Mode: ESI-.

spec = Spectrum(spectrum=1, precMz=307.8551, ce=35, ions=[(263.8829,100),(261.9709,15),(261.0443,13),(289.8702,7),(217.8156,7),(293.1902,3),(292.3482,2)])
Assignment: Reads as inorganic or metal-containing ion. (p = 0.65). Retention time: 6.8 min.

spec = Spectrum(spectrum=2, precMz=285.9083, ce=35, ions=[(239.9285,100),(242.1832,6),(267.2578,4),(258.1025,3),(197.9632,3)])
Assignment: Reads as inorganic or metal-containing ion. (p = 0.65). Retention time: 7.6 min.

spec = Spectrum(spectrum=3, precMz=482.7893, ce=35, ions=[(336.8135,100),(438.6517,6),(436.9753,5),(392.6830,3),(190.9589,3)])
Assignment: Reads as inorganic or metal-containing ion. (p = 0.65) The spectrum may be mixed. Retention time: 8.0 min.

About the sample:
Listed for the study as a whole: Petroselinum crispum, blank sample
Mass spectrometer: LTQ-FT (Thermo Fisher Scientific)
Run details: treatment: cultivation shelf grown; organism: Petroselinum crispum; tissue: shoot
Title: LC-MS analysis of parsley
